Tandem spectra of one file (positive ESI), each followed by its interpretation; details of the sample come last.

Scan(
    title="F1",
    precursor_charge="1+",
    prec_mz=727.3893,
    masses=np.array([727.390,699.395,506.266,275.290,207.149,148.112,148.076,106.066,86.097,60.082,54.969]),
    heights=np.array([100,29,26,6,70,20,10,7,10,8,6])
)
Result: Precursor loses CO to 699.395. By mass alone: 148.112 C10H14N+, 86.097 C5H12N+, 60.082 C3H10N+. No formula scored well. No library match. Retention 4.4 min.

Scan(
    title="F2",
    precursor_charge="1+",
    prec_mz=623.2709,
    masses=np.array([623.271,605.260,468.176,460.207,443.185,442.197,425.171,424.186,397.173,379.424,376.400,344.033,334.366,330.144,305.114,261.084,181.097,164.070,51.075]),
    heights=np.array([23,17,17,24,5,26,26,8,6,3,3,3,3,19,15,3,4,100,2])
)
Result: Best ion formula, uncertain: C32H39N4O9+. Estimated probability 0.51. Retention 4.4 min.
Annotated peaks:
  164.070: C9H10NO2+
  181.097: C9H13N2O2+
  305.114: C15H17N2O5+
  330.144: C17H20N3O4+
  397.173: C17H25N4O7+
  424.186: C23H26N3O5+ (C9H13NO4 lost)
  425.171: C23H25N2O6+ (C9H14N2O3 lost)
  442.197: C23H28N3O6+ (C9H11NO3 lost)
  460.207: C23H30N3O7+ (C9H9NO2 lost)
  468.176: C24H26N3O7+ (C8H13NO2 lost)
  605.260: C32H37N4O8+ (H2O lost)
  623.271: C32H39N4O9+ (precursor)

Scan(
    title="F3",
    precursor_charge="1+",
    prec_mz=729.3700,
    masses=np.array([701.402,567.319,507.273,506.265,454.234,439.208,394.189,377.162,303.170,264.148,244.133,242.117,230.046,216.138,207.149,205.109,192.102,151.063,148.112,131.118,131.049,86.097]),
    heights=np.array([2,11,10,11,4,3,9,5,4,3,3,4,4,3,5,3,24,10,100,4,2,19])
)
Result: C37H53N4O11+; most likely C37H52N4O11 as [M+H]+. No structure assigned. Class: Carboxylic acids and derivatives. Estimated probability 0.80. Retention 4.4 min.
Annotated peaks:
  86.097: C5H12N+
  131.118: C6H15N2O+
  148.112: C10H14N+
  151.063: C8H9NO2+•
  192.102: C11H14NO2+
  207.149: C12H19N2O+
  303.170: C17H23N2O3+
  377.162: C21H21N4O3+
  506.265: C29H36N3O5+
  567.319: C31H43N4O6+ (C6H10O5 lost)

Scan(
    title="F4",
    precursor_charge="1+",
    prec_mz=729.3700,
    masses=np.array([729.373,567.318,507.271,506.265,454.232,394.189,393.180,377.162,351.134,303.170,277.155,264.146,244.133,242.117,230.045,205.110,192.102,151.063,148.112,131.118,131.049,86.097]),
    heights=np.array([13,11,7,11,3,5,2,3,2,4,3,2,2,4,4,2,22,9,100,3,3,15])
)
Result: C37H53N4O11+; most likely C37H52N4O11 as [M+H]+. No structure assigned. Estimated probability 0.81. Retention 4.4 min.
Annotated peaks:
  86.097: C5H12N+
  148.112: C10H14N+
  192.102: C11H14NO2+
  230.045: C12H8NO4+
  506.265: C29H36N3O5+
  507.271: C26H39N2O8+
  567.318: C31H43N4O6+ (C6H10O5 lost)
  729.373: C37H53N4O11+ (precursor)

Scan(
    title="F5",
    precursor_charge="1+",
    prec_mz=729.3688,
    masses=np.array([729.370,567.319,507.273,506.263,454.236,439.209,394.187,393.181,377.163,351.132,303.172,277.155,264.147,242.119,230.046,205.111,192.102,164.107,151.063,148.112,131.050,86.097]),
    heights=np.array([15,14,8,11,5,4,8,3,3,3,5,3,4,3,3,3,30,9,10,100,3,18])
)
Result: C37H53N4O11+; most likely C37H52N4O11 as [M+H]+. No structure assigned. Estimated probability 0.80. Retention 4.3 min.
Annotated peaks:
  86.097: C5H12N+
  148.112: C10H14N+
  151.063: C8H9NO2+•
  164.107: C10H14NO+
  192.102: C11H14NO2+
  303.172: C17H23N2O3+
  394.187: C20H28NO7+
  567.319: C31H43N4O6+ (C6H10O5 lost)
  729.370: C37H53N4O11+ (precursor)

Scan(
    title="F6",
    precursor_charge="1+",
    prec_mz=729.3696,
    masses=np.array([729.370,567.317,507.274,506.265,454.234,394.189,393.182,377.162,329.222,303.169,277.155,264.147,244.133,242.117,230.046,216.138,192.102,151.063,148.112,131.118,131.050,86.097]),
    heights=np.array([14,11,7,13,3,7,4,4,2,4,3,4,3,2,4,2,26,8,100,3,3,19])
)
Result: C37H53N4O11+; most likely C37H52N4O11 as [M+H]+. No structure assigned. Estimated probability 0.81. Retention 4.4 min.
Annotated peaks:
  86.097: C5H12N+
  148.112: C10H14N+
  192.102: C11H14NO2+
  506.265: C29H36N3O5+
  507.274: C31H39O6+
  729.370: C37H53N4O11+ (precursor)

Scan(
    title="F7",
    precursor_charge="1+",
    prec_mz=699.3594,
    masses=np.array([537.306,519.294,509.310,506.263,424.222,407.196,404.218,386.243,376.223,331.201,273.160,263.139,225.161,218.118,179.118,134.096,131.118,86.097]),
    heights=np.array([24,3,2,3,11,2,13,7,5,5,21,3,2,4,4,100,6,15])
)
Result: C36H51N4O10+; most likely C36H50N4O10 as [M+H]+. No structure assigned. Estimated probability 0.86. Retention 4.4 min.
Annotated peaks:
  86.097: C5H12N+
  131.118: C6H15N2O+
  134.096: C9H12N+
  218.118: C13H16NO2+
  273.160: C16H21N2O2+
  331.201: C19H27N2O3+
  376.223: C20H30N3O4+
  386.243: C22H32N3O3+
  404.218: C21H30N3O5+
  424.222: C24H30N3O4+

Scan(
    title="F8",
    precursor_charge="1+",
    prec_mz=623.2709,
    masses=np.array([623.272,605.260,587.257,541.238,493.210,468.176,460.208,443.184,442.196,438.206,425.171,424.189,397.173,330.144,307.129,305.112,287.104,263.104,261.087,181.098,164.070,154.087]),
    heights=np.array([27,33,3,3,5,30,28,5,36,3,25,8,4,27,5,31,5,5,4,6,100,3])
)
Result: C32H39N4O9+; most likely C32H38N4O9 as [M+H]+. No structure assigned. Estimated probability 0.74. Retention 4.4 min.
Annotated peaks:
  164.070: C9H10NO2+
  181.098: C9H13N2O2+
  261.087: C13H13N2O4+
  263.104: C13H15N2O4+
  287.104: C15H15N2O4+
  305.112: C15H17N2O5+
  307.129: C15H19N2O5+
  330.144: C17H20N3O4+
  425.171: C23H25N2O6+ (C9H14N2O3 lost)
  442.196: C23H28N3O6+ (C9H11NO3 lost)
  460.208: C23H30N3O7+ (C9H9NO2 lost)
  468.176: C24H26N3O7+ (C8H13NO2 lost)
  493.210: C26H29N4O6+ (C6H10O3 lost)
  605.260: C32H37N4O8+ (H2O lost)
  623.272: C32H39N4O9+ (precursor)

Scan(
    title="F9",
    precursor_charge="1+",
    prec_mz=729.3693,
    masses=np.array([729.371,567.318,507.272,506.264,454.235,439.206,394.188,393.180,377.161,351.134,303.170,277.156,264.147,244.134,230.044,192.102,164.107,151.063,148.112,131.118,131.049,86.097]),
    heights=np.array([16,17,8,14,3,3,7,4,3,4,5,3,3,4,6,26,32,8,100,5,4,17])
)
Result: C37H53N4O11+; most likely C37H52N4O11 as [M+H]+. No structure assigned. Class: Carboxylic acids and derivatives. Estimated probability 0.80. Retention 4.3 min.
Annotated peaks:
  86.097: C5H12N+
  131.049: C9H7O+
  131.118: C6H15N2O+
  148.112: C10H14N+
  164.107: C10H14NO+
  192.102: C11H14NO2+
  230.044: C12H8NO4+
  303.170: C17H23N2O3+
  393.180: C23H25N2O4+
  394.188: C20H28NO7+
  506.264: C29H36N3O5+
  567.318: C31H43N4O6+ (C6H10O5 lost)
  729.371: C37H53N4O11+ (precursor)

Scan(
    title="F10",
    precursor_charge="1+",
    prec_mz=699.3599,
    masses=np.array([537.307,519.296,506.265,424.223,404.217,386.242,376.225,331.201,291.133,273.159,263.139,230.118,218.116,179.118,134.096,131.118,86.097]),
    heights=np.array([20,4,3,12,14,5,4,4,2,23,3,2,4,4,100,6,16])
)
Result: C36H51N4O10+; most likely C36H50N4O10 as [M+H]+. No structure assigned. Estimated probability 0.86. Retention 4.4 min.
Annotated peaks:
  86.097: C5H12N+
  131.118: C6H15N2O+
  134.096: C9H12N+
  273.159: C16H21N2O2+
  386.242: C22H32N3O3+
  404.217: C21H30N3O5+
  424.223: C24H30N3O4+
  537.307: C30H41N4O5+ (C6H10O5 lost)

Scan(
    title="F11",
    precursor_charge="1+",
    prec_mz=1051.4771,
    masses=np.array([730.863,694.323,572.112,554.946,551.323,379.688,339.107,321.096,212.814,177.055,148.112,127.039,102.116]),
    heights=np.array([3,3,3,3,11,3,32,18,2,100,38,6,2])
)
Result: Best ion formula, uncertain: C50H76NaO22+. This ion alone may not settle the call. Estimated probability 0.62. Retention 4.5 min.
Annotated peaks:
  127.039: C6H7O3+
  177.055: C10H9O3+
  339.107: C16H19O8+

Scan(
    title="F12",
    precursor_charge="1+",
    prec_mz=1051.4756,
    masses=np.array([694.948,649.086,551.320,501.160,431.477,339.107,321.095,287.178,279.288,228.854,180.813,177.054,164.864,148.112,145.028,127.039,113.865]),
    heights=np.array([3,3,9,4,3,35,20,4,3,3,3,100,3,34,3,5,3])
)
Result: C50H76NaO22+; most likely C25H38O11 as [2M+Na]+. No structure assigned. This ion alone may not settle the call. Estimated probability 0.73. Retention 4.5 min.
Annotated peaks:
  127.039: C6H7O3+
  177.054: C10H9O3+
  321.095: C14H18NaO7+

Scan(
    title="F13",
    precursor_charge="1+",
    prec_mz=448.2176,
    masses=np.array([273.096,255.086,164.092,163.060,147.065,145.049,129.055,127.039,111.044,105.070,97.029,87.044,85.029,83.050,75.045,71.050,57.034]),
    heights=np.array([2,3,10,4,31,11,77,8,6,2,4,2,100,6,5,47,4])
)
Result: [M+NH4]+ of C20H30O10; a weak lead is CC1OC(OC2C(O)C(CO)OC(OCCc3ccccc3)C2O)C(O)C(O)C1O or something close to it. Estimated probability 0.52. Retention 4.3 min.
Annotated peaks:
  57.034: C3H5O+
  71.050: C4H7O+
  75.045: C3H7O2+
  83.050: C5H7O+
  85.029: C4H5O2+
  111.044: C6H7O2+
  127.039: C6H7O3+
  129.055: C6H9O3+
  145.049: C6H9O4+
  147.065: C6H11O4+
  164.092: C6H14NO4+
Ranked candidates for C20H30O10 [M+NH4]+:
  0.30 2-Phenylethyl D-rutinoside, CC1OC(OCC2OC(OCCc3ccccc3)C(O)C(O)C2O)C(O)C(O)C1O
  0.05 CC1OC(OC2C(O)C(CO)OC(OCCc3ccccc3)C2O)C(O)C(O)C1O
  0.04 CC1OC(OC2C(OCCc3ccccc3)OC(CO)C(O)C2O)C(O)C(O)C1O
  0.61 other

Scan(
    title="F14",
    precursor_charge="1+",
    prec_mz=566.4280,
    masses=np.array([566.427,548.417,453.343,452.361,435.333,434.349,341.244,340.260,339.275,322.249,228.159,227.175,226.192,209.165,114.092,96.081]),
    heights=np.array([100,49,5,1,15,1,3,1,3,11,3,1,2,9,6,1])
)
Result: C30H56N5O5+; most likely C30H55N5O5 as [M+H]+. No structure assigned. Estimated probability 0.83. Retention 4.5 min.
Annotated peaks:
  114.092: C6H12NO+
  209.165: C12H21N2O+
  226.192: C12H24N3O+
  228.159: C12H22NO3+
  322.249: C18H32N3O2+
  339.275: C18H35N4O2+
  341.244: C18H33N2O4+
  435.333: C24H43N4O3+ (C6H13NO2 lost)
  453.343: C24H45N4O4+ (C6H11NO lost)
  548.417: C30H54N5O4+ (H2O lost)
  566.427: C30H56N5O5+ (precursor)
Ranked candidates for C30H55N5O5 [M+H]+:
  0.45 O=C1CCCCCNC(=O)CCCCCNC(=O)CCCCCNC(=O)CCCCCNC(=O)CCCCCN1
  0.55 other

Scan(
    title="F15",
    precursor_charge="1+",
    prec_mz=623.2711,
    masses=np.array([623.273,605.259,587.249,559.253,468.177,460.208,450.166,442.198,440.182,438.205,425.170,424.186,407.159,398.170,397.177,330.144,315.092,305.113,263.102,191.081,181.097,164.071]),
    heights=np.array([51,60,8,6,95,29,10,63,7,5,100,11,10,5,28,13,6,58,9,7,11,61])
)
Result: C32H39N4O9+; most likely C32H38N4O9 as [M+H]+. No structure assigned. Estimated probability 0.74. Retention 4.5 min.
Annotated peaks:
  164.071: C9H10NO2+
  181.097: C9H13N2O2+
  191.081: C10H11N2O2+
  263.102: C13H15N2O4+
  305.113: C15H17N2O5+
  330.144: C17H20N3O4+
  397.177: C22H25N2O5+
  398.170: C21H24N3O5+
  407.159: C23H23N2O5+
  424.186: C23H26N3O5+ (C9H13NO4 lost)
  425.170: C23H25N2O6+ (C9H14N2O3 lost)
  440.182: C23H26N3O6+ (C9H13NO3 lost)
  442.198: C23H28N3O6+ (C9H11NO3 lost)
  450.166: C24H24N3O6+ (C8H15NO3 lost)
  460.208: C23H30N3O7+ (C9H9NO2 lost)
  468.177: C24H26N3O7+ (C8H13NO2 lost)
  587.249: C32H35N4O7+ (2 H2O lost)
  605.259: C32H37N4O8+ (H2O lost)
  623.273: C32H39N4O9+ (precursor)

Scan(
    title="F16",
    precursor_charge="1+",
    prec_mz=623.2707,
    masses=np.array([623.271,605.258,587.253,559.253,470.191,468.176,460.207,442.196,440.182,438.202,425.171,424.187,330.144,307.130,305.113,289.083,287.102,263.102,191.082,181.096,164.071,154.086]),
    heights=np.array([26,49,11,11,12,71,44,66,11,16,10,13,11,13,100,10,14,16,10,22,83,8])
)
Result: C32H39N4O9+; most likely C32H38N4O9 as [M+H]+. No structure assigned. Estimated probability 0.75. Retention 4.3 min.
Annotated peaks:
  154.086: C8H12NO2+
  164.071: C9H10NO2+
  191.082: C10H11N2O2+
  263.102: C13H15N2O4+
  287.102: C15H15N2O4+
  289.083: C14H13N2O5+
  305.113: C15H17N2O5+
  307.130: C15H19N2O5+
  330.144: C17H20N3O4+
  424.187: C23H26N3O5+ (C9H13NO4 lost)
  425.171: C23H25N2O6+ (C9H14N2O3 lost)
  438.202: C24H28N3O5+ (C8H11NO4 lost)
  440.182: C23H26N3O6+ (C9H13NO3 lost)
  442.196: C23H28N3O6+ (C9H11NO3 lost)
  460.207: C23H30N3O7+ (C9H9NO2 lost)
  468.176: C24H26N3O7+ (C8H13NO2 lost)
  470.191: C24H28N3O7+ (C8H11NO2 lost)
  587.253: C32H35N4O7+ (2 H2O lost)
  623.271: C32H39N4O9+ (precursor)

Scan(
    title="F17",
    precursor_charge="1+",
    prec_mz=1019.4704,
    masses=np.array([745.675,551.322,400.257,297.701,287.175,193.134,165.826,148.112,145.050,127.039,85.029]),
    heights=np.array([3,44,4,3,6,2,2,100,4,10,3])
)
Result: By mass alone: 148.112 C10H14N+, 127.039 C6H7O3+. No formula scored well. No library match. Retention 4.4 min.

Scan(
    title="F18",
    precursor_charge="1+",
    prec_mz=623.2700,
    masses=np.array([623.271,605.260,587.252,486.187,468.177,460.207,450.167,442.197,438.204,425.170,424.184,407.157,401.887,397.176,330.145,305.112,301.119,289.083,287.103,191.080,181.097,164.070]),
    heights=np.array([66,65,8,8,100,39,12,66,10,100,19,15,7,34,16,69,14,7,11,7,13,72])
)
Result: C32H39N4O9+; most likely C32H38N4O9 as [M+H]+. No structure assigned. Estimated probability 0.74. Retention 4.5 min.
Annotated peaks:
  164.070: C9H10NO2+
  181.097: C9H13N2O2+
  287.103: C15H15N2O4+
  289.083: C14H13N2O5+
  301.119: C16H17N2O4+
  305.112: C15H17N2O5+
  330.145: C17H20N3O4+
  397.176: C22H25N2O5+
  407.157: C18H23N4O7+
  424.184: C20H28N2O8+•
  425.170: C23H25N2O6+ (C9H14N2O3 lost)
  438.204: C24H28N3O5+ (C8H11NO4 lost)
  442.197: C23H28N3O6+ (C9H11NO3 lost)
  450.167: C24H24N3O6+ (C8H15NO3 lost)
  460.207: C23H30N3O7+ (C9H9NO2 lost)
  468.177: C24H26N3O7+ (C8H13NO2 lost)
  486.187: C24H28N3O8+ (C8H11NO lost)
  587.252: C32H35N4O7+ (2 H2O lost)
  605.260: C32H37N4O8+ (H2O lost)
  623.271: C32H39N4O9+ (precursor)

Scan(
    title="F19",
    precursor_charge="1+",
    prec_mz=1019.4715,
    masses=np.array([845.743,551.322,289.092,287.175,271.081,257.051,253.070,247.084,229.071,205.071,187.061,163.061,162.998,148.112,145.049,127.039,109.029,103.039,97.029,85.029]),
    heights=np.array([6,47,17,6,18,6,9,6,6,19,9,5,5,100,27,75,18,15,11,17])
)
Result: By mass alone: 148.112 C10H14N+, 127.039 C6H7O3+, 109.029 C6H5O2+, 103.039 C4H7O3+, 97.029 C5H5O2+, 85.029 C4H5O2+. No formula scored well. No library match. Retention 4.4 min.

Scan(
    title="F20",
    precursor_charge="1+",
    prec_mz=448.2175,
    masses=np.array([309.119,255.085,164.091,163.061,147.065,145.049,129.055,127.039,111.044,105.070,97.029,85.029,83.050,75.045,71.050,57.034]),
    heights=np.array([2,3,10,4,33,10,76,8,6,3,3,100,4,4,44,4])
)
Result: [M+NH4]+ of C20H30O10; a weak lead is CC1OC(OC2C(O)C(CO)OC(OCCc3ccccc3)C2O)C(O)C(O)C1O or something close to it. Class: Organooxygen compounds. Estimated probability 0.52. Retention 4.3 min.
Annotated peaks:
  57.034: C3H5O+
  71.050: C4H7O+
  75.045: C3H7O2+
  83.050: C5H7O+
  85.029: C4H5O2+
  111.044: C6H7O2+
  127.039: C6H7O3+
  129.055: C6H9O3+
  145.049: C6H9O4+
  147.065: C6H11O4+
  163.061: C6H11O5+
  164.091: C6H14NO4+
Ranked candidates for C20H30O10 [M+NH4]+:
  0.30 2-Phenylethyl D-rutinoside, CC1OC(OCC2OC(OCCc3ccccc3)C(O)C(O)C2O)C(O)C(O)C1O
  0.05 CC1OC(OC2C(O)C(CO)OC(OCCc3ccccc3)C2O)C(O)C(O)C1O
  0.04 CC1OC(OC2C(OCCc3ccccc3)OC(CO)C(O)C2O)C(O)C(O)C1O
  0.61 other

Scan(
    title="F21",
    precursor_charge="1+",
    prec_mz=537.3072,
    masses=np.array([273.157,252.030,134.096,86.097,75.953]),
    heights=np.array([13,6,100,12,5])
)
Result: Best ion formula, uncertain: C30H41N4O5+. Estimated probability 0.51. Retention 4.4 min.
Annotated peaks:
  86.097: C5H12N+
  134.096: C9H12N+

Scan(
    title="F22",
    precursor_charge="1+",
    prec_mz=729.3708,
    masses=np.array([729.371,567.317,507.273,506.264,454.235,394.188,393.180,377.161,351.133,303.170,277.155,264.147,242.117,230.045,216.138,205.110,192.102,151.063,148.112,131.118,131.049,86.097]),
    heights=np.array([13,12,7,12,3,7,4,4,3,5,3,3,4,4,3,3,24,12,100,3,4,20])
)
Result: C37H53N4O11+; most likely C37H52N4O11 as [M+H]+. No structure assigned. Class: Carboxylic acids and derivatives. Estimated probability 0.81. Retention 4.5 min.
Annotated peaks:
  86.097: C5H12N+
  148.112: C10H14N+
  151.063: C8H9NO2+•
  192.102: C11H14NO2+
  303.170: C17H23N2O3+
  393.180: C23H25N2O4+
  394.188: C20H28NO7+
  506.264: C29H36N3O5+
  729.371: C37H53N4O11+ (precursor)

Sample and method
Organism or sample type: Encephalartos altensteinii
Instrument: Orbitrap Fusion
This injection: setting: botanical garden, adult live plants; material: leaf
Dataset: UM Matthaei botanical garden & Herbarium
